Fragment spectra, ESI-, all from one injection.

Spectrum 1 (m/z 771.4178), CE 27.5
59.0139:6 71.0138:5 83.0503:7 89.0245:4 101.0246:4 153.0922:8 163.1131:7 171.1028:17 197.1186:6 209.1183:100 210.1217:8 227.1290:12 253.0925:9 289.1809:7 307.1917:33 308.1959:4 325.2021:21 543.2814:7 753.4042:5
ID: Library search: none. Formula: undetermined. Small ions: 171.1028 C9H15O3-, 163.1131 C11H15O-, 83.0503 C5H7O-, 71.0138 C3H3O2-, 59.0139 C2H3O2-.

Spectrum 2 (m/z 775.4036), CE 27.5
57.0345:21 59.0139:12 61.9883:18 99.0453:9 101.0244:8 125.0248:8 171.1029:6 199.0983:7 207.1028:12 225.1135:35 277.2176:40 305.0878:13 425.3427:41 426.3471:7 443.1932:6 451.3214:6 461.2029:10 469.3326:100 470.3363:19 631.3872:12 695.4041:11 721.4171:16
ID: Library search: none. Formula: undetermined. Small ions: 171.1029 C9H15O3-, 125.0248 C6H5O3-, 101.0244 C4H5O3-, 99.0453 C5H7O2-, 59.0139 C2H3O2-, 57.0345 C3H5O-.

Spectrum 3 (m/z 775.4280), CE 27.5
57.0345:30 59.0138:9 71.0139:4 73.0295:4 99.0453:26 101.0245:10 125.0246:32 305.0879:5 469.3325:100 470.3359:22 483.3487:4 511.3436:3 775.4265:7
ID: Likely formula C42H64O13 ([M-H]-, ion C42H63O13-). (p = 0.83).
Peak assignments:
- 57.0345 C3H5O-
- 59.0138 C2H3O2-
- 73.0295 C3H5O2-
- 99.0453 C5H7O2-
- 101.0245 C4H5O3-
- 125.0246 C6H5O3-
- 305.0879 C12H17O9-
- 469.3325 C30H45O4-
- 775.4265 precursor

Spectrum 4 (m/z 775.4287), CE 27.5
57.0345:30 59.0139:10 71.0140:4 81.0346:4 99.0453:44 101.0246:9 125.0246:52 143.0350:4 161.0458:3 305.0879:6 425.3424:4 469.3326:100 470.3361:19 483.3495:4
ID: Likely formula C42H64O13 ([M-H]-, ion C42H63O13-). (p = 0.83).
Peak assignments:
- 57.0345 C3H5O-
- 59.0139 C2H3O2-
- 71.0140 C3H3O2-
- 99.0453 C5H7O2-
- 101.0246 C4H5O3-
- 125.0246 C6H5O3-
- 143.0350 C6H7O4-
- 305.0879 C12H17O9-
- 469.3326 C30H45O4-
- 483.3495 C31H47O4-

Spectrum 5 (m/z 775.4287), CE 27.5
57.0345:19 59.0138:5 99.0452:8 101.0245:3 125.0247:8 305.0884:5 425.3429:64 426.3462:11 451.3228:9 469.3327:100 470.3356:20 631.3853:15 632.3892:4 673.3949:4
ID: Likely formula C42H64O13 ([M-H]-, ion C42H63O13-). (p = 0.80).
Peak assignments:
- 57.0345 C3H5O-
- 59.0138 C2H3O2-
- 99.0452 C5H7O2-
- 125.0247 C6H5O3-
- 305.0884 C12H17O9-
- 425.3429 C29H45O2-
- 451.3228 C30H43O3-
- 469.3327 C30H45O4-
- 631.3853 C36H55O9-

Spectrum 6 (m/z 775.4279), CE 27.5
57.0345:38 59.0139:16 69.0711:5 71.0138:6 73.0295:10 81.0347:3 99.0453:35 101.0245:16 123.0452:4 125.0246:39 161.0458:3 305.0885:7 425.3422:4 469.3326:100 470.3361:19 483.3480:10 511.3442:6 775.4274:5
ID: Likely formula C42H64O13 ([M-H]-, ion C42H63O13-). (p = 0.83).
Peak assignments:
- 57.0345 C3H5O-
- 59.0139 C2H3O2-
- 69.0711 C5H9-
- 71.0138 C3H3O2-
- 73.0295 C3H5O2-
- 99.0453 C5H7O2-
- 101.0245 C4H5O3-
- 123.0452 C7H7O2-
- 125.0246 C6H5O3-
- 305.0885 C12H17O9-
- 425.3422 C29H45O2-
- 469.3326 C30H45O4-
- 483.3480 C31H47O4-
- 511.3442 C32H47O5-
- 775.4274 precursor

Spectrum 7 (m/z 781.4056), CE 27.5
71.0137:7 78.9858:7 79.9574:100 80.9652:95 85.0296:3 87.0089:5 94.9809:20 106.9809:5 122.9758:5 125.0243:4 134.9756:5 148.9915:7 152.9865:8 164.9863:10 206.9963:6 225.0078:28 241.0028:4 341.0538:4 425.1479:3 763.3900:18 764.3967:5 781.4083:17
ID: Likely formula C37H66O15S ([M-H]-, ion C37H65O15S-). (p = 0.77).
Peak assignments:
- 71.0137 C3H3O2-
- 78.9858 CH3O2S-
- 80.9652 HO3S-
- 87.0089 C3H3O3-
- 94.9809 CH3O3S-
- 106.9809 C2H3O3S-
- 122.9758 C2H3O4S-
- 125.0243 C6H5O3-
- 134.9756 C3H3O4S-
- 148.9915 C4H5O4S-
- 152.9865 C3H5O5S-
- 164.9863 C4H5O5S-
- 206.9963 C6H7O6S-
- 225.0078 C6H9O7S-
- 781.4083 precursor

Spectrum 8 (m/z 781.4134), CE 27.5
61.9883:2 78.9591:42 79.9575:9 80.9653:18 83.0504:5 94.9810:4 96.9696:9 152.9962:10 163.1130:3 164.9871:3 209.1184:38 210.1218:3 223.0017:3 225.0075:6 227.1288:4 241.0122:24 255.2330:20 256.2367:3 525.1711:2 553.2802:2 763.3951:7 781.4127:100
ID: Probably PI 28:2;O2, C37H67O15P, as [M-H]-. (p = 0.72).
Peak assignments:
- 78.9591 O3P-
- 83.0504 C5H7O-
- 96.9696 H2O4P-
- 152.9962 C3H6O5P-
- 163.1130 C11H15O-
- 209.1184 C12H17O3-
- 223.0017 C6H8O7P-
- 227.1288 C12H19O4-
- 241.0122 C6H10O8P-
- 255.2330 C16H31O2-
- 553.2802 C25H46O11P-
- 781.4127 precursor

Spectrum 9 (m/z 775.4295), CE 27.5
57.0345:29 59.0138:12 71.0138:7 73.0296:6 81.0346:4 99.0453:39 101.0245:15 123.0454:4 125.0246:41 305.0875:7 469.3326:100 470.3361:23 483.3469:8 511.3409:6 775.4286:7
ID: Likely formula C42H64O13 ([M-H]-, ion C42H63O13-). (p = 0.83).
Peak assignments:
- 57.0345 C3H5O-
- 59.0138 C2H3O2-
- 71.0138 C3H3O2-
- 73.0296 C3H5O2-
- 99.0453 C5H7O2-
- 101.0245 C4H5O3-
- 125.0246 C6H5O3-
- 305.0875 C12H17O9-
- 469.3326 C30H45O4-
- 775.4286 precursor

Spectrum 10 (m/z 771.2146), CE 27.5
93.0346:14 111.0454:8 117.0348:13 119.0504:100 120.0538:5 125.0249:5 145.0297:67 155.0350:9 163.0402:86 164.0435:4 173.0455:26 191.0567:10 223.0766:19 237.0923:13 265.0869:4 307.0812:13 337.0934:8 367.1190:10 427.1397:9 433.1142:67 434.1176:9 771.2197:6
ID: Likely formula C37H40O18 ([M-H]-, ion C37H39O18-). (p = 0.72).
Peak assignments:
- 93.0346 C6H5O-
- 111.0454 C6H7O2-
- 117.0348 C8H5O-
- 119.0504 C8H7O-
- 125.0249 C6H5O3-
- 145.0297 C9H5O2-
- 155.0350 C7H7O4-
- 163.0402 C9H7O3-
- 173.0455 C7H9O5-
- 191.0567 C7H11O6-
- 223.0766 C15H11O2-
- 237.0923 C16H13O2-
- 265.0869 C17H13O3-
- 337.0934 C16H17O8-
- 367.1190 C21H19O6-
- 427.1397 C23H23O8-
- 433.1142 C21H21O10-
- 771.2197 precursor

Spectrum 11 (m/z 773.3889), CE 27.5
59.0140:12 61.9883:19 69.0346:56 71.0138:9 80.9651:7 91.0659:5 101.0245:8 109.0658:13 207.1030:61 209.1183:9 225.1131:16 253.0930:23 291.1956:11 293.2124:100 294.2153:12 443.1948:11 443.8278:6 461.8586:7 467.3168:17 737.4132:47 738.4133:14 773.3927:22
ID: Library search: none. Formula: undetermined. Precursor loses HCl to 737.4132. Small ions: 109.0658 C7H9O-, 101.0245 C4H5O3-, 71.0138 C3H3O2-, 69.0346 C4H5O-, 59.0140 C2H3O2-.

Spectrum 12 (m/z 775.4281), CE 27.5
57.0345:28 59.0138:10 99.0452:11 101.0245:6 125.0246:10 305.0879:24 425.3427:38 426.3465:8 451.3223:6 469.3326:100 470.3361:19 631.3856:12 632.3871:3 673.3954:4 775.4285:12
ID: Tentative composition C42H63O13-. (p = 0.83).
Peak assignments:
- 57.0345 C3H5O-
- 59.0138 C2H3O2-
- 99.0452 C5H7O2-
- 101.0245 C4H5O3-
- 125.0246 C6H5O3-
- 305.0879 C12H17O9-
- 425.3427 C29H45O2-
- 451.3223 C30H43O3-
- 469.3326 C30H45O4-
- 631.3856 C36H55O9-
- 673.3954 C38H57O10-
- 775.4285 precursor

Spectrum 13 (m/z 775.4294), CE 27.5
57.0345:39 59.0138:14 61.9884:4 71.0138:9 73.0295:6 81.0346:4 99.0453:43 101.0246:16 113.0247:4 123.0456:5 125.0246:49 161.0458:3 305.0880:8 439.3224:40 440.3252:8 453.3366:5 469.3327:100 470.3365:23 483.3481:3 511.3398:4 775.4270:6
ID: Likely formula C42H64O13 ([M-H]-, ion C42H63O13-). (p = 0.82).
Peak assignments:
- 57.0345 C3H5O-
- 59.0138 C2H3O2-
- 71.0138 C3H3O2-
- 73.0295 C3H5O2-
- 99.0453 C5H7O2-
- 101.0246 C4H5O3-
- 123.0456 C7H7O2-
- 125.0246 C6H5O3-
- 305.0880 C12H17O9-
- 439.3224 C29H43O3-
- 469.3327 C30H45O4-
- 775.4270 precursor

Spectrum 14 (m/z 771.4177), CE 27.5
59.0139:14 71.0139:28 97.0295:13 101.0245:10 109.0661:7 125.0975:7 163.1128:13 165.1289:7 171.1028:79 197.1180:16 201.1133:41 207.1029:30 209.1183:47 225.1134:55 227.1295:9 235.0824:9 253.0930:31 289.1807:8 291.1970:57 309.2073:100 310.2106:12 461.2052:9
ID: Tentative composition C39H63O15-. (p = 0.59).
Peak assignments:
- 59.0139 C2H3O2-
- 71.0139 C3H3O2-
- 97.0295 C5H5O2-
- 101.0245 C4H5O3-
- 109.0661 C7H9O-
- 125.0975 C8H13O-
- 163.1128 C11H15O-
- 165.1289 C11H17O-
- 171.1028 C9H15O3-
- 197.1180 C11H17O3-
- 201.1133 C10H17O4-
- 207.1029 C12H15O3-
- 209.1183 C12H17O3-
- 225.1134 C12H17O4-
- 227.1295 C12H19O4-
- 235.0824 C9H15O7-
- 253.0930 C9H17O8-
- 289.1807 C18H25O3-
- 291.1970 C18H27O3-
- 309.2073 C18H29O4-

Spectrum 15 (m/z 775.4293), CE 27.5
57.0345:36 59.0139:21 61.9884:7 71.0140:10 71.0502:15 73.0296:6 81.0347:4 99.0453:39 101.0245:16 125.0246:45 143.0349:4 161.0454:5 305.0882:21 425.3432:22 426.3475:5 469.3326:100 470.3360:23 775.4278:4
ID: Tentative composition C42H63O13-. (p = 0.83).
Peak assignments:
- 57.0345 C3H5O-
- 59.0139 C2H3O2-
- 71.0140 C3H3O2-
- 71.0502 C4H7O-
- 73.0296 C3H5O2-
- 81.0347 C5H5O-
- 99.0453 C5H7O2-
- 101.0245 C4H5O3-
- 125.0246 C6H5O3-
- 161.0454 C6H9O5-
- 305.0882 C12H17O9-
- 425.3432 C29H45O2-
- 469.3326 C30H45O4-
- 775.4278 precursor

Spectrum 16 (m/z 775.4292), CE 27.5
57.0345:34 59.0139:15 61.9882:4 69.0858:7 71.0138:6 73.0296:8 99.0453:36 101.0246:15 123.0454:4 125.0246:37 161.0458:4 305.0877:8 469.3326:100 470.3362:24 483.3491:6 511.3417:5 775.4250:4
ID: Likely formula C42H64O13 ([M-H]-, ion C42H63O13-). (p = 0.83).
Peak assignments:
- 57.0345 C3H5O-
- 59.0139 C2H3O2-
- 71.0138 C3H3O2-
- 73.0296 C3H5O2-
- 99.0453 C5H7O2-
- 101.0246 C4H5O3-
- 125.0246 C6H5O3-
- 161.0458 C6H9O5-
- 305.0877 C12H17O9-
- 469.3326 C30H45O4-
- 483.3491 C31H47O4-
- 775.4250 precursor

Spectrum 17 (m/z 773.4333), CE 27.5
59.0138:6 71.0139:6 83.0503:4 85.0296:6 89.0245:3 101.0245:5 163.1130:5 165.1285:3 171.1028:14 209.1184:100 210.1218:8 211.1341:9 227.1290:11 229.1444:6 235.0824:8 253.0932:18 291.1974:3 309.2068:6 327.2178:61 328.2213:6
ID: Tentative composition C39H65O15-. (p = 0.59).
Peak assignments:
- 59.0138 C2H3O2-
- 71.0139 C3H3O2-
- 83.0503 C5H7O-
- 85.0296 C4H5O2-
- 101.0245 C4H5O3-
- 163.1130 C11H15O-
- 171.1028 C9H15O3-
- 209.1184 C12H17O3-
- 211.1341 C12H19O3-
- 227.1290 C12H19O4-
- 229.1444 C12H21O4-
- 235.0824 C9H15O7-
- 253.0932 C9H17O8-
- 309.2068 C18H29O4-
- 327.2178 C18H31O5-

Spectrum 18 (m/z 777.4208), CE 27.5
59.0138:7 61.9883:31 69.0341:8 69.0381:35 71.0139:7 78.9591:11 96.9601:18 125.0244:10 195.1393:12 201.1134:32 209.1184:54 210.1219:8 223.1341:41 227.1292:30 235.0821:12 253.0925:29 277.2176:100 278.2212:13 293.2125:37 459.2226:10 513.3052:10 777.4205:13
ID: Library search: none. Formula: undetermined. Small ions: 125.0244 C6H5O3-, 71.0139 C3H3O2-, 59.0138 C2H3O2-.

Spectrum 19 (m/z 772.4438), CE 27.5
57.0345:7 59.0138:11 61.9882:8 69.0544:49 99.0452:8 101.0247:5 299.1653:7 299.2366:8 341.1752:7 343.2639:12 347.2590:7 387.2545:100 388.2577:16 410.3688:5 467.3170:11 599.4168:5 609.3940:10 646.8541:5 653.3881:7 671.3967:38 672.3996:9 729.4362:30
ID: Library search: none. Formula: undetermined. Small ions: 99.0452 C5H7O2-, 59.0138 C2H3O2-, 57.0345 C3H5O-.

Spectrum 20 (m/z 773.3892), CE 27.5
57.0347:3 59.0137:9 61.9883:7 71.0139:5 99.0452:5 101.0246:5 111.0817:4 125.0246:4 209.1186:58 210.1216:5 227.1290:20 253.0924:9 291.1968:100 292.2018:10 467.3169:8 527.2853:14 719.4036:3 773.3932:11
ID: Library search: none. Formula: undetermined. Small ions: 101.0246 C4H5O3-, 59.0137 C2H3O2-.

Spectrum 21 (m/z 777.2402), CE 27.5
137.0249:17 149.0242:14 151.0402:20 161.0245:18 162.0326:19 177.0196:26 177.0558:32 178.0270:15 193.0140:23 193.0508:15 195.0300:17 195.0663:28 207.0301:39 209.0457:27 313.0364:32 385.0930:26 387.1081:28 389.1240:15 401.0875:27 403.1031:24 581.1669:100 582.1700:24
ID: Tentative composition C40H41O16-. (p = 0.58).
Peak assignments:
- 137.0249 C7H5O3-
- 149.0242 C8H5O3-
- 151.0402 C8H7O3-
- 161.0245 C9H5O3-
- 162.0326 C9H6O3-•
- 177.0196 C9H5O4-
- 177.0558 C10H9O3-
- 178.0270 C9H6O4-•
- 193.0140 C9H5O5-
- 193.0508 C10H9O4-
- 195.0300 C9H7O5-
- 195.0663 C10H11O4-
- 207.0301 C10H7O5-
- 209.0457 C10H9O5-
- 313.0364 C16H9O7-
- 385.0930 C20H17O8-
- 387.1081 C20H19O8-
- 389.1240 C20H21O8-
- 401.0875 C20H17O9-
- 403.1031 C20H19O9-
- 581.1669 C30H29O12-

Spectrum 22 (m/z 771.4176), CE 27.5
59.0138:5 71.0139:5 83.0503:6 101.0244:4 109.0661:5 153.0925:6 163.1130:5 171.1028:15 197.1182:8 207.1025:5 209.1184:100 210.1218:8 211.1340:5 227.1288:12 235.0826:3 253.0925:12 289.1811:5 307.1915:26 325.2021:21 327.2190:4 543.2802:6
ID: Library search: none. Formula: undetermined. Small ions: 171.1028 C9H15O3-, 163.1130 C11H15O-, 153.0925 C9H13O2-, 83.0503 C5H7O-.

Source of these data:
Study organism: Schisandra chinensis
Mass spectrometer: Q Exactive
Dataset: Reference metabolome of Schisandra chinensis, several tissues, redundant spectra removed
